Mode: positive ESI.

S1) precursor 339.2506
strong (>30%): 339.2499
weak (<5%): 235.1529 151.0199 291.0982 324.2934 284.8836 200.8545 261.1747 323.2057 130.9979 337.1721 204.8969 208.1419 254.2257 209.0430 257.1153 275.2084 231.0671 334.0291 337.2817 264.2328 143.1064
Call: Ion formula probably C20H35O4+. This ion alone may not settle the call. Elutes at 7.6 min.

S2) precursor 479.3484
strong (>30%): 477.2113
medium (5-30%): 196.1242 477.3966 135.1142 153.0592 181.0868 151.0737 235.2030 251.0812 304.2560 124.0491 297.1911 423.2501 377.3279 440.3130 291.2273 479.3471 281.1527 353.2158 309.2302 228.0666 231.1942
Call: Ion formula probably C30H48NaO3+. This ion alone may not settle the call. Some main peaks are unassigned, so the spectrum may be mixed. Elutes at 8.1 min.

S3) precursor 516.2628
strong (>30%): 480.2819 [C25H44ClNNaO4+ (loss of HCl)] 398.2804 516.2608 [precursor] 481.2860 400.2803 482.2834
medium (5-30%): 399.2853 362.2963 514.3331 513.3383 401.2756 363.3062 [C21H44ClO2+] 494.2671 103.0922 157.1013 [C12H13+] 483.2771 455.6707 200.0567 223.1724 394.2263 294.1414 [C14H26Cl2NO+] 250.0253
Call: Likely formula C25H45Cl2NO4 ([M+Na]+, ion C25H45Cl2NNaO4+). A better scan would help confirm this. (p = 0.86). Elutes at 8.4 min.
Ranked candidates for C25H45Cl2NO4 [M+Na]+: Columbamide F, COCC(COC(C)=O)N(C)C(=O)CCC=CCCCCC(Cl)CCCCCCCCCl (30%) | none of these (70%)

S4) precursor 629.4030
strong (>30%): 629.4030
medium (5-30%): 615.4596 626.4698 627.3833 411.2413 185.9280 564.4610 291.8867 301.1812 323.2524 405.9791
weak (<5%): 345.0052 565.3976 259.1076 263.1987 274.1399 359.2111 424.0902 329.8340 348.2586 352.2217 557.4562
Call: Ion formula probably C32H62KO9+. This ion alone may not settle the call. Elutes at 9.9 min.

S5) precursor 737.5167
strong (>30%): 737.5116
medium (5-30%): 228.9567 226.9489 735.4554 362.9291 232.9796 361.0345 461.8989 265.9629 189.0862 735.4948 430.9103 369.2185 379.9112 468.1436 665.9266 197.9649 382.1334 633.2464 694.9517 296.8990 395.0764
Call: The ion is C40H74NaO10+. This ion alone may not settle the call. Elutes at 10.4 min.

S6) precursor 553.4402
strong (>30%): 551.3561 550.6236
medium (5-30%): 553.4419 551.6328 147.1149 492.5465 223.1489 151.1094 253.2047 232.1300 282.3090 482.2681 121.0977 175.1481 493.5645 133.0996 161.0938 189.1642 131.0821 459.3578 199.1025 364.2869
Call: Ion formula probably C40H57O+. Some main peaks are unassigned, so the spectrum may be mixed. Elutes at 11.3 min.

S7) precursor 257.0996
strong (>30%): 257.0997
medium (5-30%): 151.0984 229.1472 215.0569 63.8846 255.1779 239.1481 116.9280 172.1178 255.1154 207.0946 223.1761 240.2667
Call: Ion formula probably C10H18NaO6+. Elutes at 12.4 min.

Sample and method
Organism: Cyanobacteria
Mass spectrometer: maXis
Preparation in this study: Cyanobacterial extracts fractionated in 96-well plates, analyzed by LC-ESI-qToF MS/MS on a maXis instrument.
Method: LC-ESI-qToF MS/MS, maXis
Study: Cyanobacteria
